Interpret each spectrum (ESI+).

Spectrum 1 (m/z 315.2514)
81.0687:24; 83.0853:12 [C6H11+]; 93.0679:8; 95.0861:15 [C7H11+]; 97.1004:11 [C7H13+]; 109.0977:12; 111.1136:7; 113.0932:7; 121.0979:9; 123.1156:13 [C9H15+]; 125.0917:18; 127.1111:47 [C8H15O+]; 128.1121:9; 133.1014:14 [C10H13+]; 135.1172:32 [C10H15+]; 137.1315:13 [C10H17+]; 141.1287:13; 171.1014:11 [C9H15O3+]; 173.1152:9; 187.1320:20 [C10H19O3+]; 189.1073:26; 195.1447:9; 197.1588:8; 199.1695:8 [C12H23O2+]; 233.2273:12; 261.2245:24; 277.2200:19; 279.1917:11; 279.2323:100 [C18H31O2+ (loss of 2 H2O)]; 280.2316:27; 281.2438:18; 295.2280:26; 296.2319:9; 297.2515:15; 299.2540:9; 313.1756:18
Which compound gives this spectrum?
Ion formula probably C18H35O4+. A better scan would help confirm this. Eluted at 324 s.

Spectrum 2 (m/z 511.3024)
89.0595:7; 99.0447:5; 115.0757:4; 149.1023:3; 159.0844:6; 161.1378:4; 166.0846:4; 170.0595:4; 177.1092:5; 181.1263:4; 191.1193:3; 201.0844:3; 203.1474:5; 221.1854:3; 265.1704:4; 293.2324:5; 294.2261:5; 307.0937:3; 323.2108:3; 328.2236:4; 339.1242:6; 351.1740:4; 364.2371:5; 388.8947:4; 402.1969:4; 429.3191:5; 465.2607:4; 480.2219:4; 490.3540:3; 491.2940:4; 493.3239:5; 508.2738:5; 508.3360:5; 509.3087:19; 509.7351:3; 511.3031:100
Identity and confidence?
Mass differences fit HF to 491.2940, C2H6O to 465.2607. Low-mass fragments fit 115.0757 C6H11O2+, 89.0595 C4H9O2+. Commonly read as 89.0595 (polyethylene glycol unit), though other structures fit. No formula scored well. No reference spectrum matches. Eluted at 343 s.

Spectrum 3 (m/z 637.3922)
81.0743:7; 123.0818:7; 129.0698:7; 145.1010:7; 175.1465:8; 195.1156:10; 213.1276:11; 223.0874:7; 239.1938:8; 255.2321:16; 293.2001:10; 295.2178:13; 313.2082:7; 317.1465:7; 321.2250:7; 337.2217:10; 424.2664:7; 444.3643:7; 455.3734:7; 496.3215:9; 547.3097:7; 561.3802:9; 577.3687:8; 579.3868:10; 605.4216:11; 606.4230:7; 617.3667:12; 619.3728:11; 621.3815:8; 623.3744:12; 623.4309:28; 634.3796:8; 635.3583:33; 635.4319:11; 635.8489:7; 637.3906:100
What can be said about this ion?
Mass differences fit C2H4O2 to 577.3687. Low-mass fragments fit 145.1010 C11H13+, 129.0698 C10H9+. No formula scored well. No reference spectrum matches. Eluted at 348 s.

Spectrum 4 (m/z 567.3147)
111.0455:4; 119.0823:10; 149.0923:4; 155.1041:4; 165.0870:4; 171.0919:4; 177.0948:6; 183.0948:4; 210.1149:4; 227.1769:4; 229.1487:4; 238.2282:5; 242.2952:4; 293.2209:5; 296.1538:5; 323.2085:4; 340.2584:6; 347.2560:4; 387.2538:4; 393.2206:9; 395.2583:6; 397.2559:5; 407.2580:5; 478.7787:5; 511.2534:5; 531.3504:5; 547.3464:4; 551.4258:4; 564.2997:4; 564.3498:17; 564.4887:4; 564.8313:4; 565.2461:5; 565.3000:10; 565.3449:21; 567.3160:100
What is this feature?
Ion formula C28H48NaO10+; adduct and structure open. This ion alone may not settle the call. Eluted at 361 s.

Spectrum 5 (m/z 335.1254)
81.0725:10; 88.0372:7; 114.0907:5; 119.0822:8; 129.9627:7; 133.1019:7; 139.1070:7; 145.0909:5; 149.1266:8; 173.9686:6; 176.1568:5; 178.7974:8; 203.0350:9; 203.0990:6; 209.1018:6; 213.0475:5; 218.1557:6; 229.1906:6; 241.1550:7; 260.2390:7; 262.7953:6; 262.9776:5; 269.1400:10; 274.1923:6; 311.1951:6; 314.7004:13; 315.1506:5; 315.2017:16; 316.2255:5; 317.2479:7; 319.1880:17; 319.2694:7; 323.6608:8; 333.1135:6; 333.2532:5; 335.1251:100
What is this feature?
Ion formula C19H20NaO4+; adduct and structure open. This ion alone may not settle the call. Eluted at 361 s.

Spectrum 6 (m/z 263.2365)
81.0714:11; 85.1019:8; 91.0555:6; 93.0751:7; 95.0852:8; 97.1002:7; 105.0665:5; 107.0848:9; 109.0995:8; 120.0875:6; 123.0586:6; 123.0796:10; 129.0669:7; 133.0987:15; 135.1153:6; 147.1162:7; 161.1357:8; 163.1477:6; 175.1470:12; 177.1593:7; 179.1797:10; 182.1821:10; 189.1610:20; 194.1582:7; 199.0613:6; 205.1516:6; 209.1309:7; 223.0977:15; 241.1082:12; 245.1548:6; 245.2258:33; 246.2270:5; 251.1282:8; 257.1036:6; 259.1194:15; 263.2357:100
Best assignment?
Ion formula C18H31O+; adduct and structure open. Eluted at 362 s.

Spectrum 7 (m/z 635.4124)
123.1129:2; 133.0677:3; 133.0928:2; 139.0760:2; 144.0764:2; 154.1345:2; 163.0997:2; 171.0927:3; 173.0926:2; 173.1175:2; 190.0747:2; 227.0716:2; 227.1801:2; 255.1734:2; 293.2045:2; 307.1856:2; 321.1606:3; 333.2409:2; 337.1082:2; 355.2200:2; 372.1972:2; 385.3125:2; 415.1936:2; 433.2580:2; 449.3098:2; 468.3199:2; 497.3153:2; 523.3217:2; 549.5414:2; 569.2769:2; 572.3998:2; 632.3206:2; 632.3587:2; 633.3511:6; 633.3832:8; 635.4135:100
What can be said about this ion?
Low-mass fragments fit 173.1175 C9H17O3+, 144.0764 C5H10N3O2+. No formula scored well. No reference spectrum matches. Eluted at 365 s.

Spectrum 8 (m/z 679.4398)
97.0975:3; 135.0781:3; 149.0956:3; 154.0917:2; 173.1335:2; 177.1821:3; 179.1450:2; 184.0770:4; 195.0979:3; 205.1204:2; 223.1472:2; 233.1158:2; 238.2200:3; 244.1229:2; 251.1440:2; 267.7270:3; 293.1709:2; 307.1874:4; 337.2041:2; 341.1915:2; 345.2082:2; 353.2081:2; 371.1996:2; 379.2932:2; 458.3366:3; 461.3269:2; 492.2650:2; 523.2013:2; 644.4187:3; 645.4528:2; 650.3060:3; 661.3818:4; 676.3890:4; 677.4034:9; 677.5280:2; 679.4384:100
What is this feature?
Mass differences fit H2S to 645.4528. Low-mass fragments fit 149.0956 C10H13O+. No formula scored well. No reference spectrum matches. Eluted at 365 s.

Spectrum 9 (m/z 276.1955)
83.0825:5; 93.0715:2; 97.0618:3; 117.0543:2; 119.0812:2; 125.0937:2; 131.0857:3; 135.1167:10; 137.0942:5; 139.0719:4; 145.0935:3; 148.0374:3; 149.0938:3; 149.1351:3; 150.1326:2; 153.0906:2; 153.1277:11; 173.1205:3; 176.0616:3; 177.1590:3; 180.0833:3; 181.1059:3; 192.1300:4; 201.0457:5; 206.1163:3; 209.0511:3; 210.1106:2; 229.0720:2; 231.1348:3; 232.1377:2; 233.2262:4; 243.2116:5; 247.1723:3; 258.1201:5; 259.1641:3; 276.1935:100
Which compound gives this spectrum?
Low-mass fragments fit 153.1277 C10H17O+, 135.1167 C10H15+, 131.0857 C10H11+. No formula scored well. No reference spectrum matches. Eluted at 373 s.

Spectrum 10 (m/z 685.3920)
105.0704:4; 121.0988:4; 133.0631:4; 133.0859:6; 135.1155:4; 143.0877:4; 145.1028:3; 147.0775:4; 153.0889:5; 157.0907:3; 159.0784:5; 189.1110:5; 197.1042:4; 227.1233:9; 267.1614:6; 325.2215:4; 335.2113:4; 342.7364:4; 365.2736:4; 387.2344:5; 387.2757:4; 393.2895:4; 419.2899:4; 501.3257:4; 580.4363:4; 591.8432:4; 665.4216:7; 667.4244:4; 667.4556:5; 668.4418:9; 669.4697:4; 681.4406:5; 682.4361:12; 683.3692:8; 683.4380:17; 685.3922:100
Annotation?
Ion formula probably C37H58NaO10+. Eluted at 375 s.

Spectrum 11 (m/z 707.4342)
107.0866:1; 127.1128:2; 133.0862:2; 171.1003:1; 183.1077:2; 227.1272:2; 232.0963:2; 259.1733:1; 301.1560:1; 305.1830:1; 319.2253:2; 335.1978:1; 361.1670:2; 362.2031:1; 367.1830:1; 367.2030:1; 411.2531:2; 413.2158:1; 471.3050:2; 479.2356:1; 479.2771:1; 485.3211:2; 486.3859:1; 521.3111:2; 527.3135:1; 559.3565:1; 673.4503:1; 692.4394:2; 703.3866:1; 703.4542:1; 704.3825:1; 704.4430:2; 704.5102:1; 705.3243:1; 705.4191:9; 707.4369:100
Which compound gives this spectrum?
Low-mass fragments fit 133.0862 C6H13O3+. Commonly read as 133.0862 (polyethylene glycol unit), though other structures fit. No formula scored well. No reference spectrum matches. Eluted at 376 s.

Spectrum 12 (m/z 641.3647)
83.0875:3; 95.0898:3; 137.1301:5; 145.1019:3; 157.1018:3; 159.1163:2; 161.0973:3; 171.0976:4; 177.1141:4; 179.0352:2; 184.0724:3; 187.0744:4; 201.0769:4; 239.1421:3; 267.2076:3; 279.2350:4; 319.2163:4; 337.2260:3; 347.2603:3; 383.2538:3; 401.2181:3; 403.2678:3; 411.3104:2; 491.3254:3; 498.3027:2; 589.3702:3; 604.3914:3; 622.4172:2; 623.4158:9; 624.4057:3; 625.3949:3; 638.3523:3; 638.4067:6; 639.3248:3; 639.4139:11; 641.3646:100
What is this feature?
Low-mass fragments fit 159.1163 C12H15+. No formula scored well. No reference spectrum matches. Eluted at 376 s.

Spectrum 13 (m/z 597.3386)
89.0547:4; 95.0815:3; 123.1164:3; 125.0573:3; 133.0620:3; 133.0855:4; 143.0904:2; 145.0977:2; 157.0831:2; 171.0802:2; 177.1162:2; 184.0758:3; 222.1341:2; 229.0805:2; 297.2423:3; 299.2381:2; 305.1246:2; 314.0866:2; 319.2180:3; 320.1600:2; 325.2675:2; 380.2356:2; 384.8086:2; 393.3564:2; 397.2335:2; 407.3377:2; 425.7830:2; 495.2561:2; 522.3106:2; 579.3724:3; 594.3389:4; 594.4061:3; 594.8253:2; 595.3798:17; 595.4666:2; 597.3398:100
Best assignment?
Low-mass fragments fit 133.0855 C6H13O3+, 123.1164 C9H15+. Commonly read as 133.0855 (polyethylene glycol unit), though other structures fit. No formula scored well. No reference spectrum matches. Eluted at 376 s.

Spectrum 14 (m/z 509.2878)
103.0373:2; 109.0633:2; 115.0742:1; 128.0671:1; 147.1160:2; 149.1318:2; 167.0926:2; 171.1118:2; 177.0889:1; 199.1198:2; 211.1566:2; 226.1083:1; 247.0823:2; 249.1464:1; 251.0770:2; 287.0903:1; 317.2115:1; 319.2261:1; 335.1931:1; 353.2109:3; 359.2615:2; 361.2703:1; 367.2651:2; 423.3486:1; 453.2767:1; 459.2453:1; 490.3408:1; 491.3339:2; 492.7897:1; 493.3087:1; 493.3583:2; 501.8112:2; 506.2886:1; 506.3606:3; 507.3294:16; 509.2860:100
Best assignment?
Low-mass fragments fit 167.0926 C7H11N4O+, 149.1318 C11H17+, 147.1160 C11H15+. No formula scored well. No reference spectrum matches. Eluted at 377 s.

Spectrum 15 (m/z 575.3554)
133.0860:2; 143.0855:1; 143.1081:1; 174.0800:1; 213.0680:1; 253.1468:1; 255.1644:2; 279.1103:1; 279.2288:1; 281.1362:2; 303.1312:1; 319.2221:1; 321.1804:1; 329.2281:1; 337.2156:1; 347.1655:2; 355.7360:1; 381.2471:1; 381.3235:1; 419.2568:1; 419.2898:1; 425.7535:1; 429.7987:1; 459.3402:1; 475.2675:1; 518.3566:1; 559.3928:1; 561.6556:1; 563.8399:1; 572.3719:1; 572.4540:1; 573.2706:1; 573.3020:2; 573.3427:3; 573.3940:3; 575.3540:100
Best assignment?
Low-mass fragments fit 143.0855 C11H11+, 133.0860 C6H13O3+. Commonly read as 133.0860 (polyethylene glycol unit), though other structures fit. No formula scored well. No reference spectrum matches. Eluted at 378 s.

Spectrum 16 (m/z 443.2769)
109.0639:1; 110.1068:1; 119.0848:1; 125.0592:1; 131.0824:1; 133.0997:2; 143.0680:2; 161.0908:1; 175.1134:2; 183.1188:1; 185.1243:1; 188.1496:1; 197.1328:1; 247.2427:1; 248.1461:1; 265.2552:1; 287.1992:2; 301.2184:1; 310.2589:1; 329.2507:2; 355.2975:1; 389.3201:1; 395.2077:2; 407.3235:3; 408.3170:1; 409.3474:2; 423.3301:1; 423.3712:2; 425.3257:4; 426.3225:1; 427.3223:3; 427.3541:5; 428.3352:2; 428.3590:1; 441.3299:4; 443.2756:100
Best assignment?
Low-mass fragments fit 119.0848 C9H11+. No formula scored well. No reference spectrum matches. Eluted at 379 s.
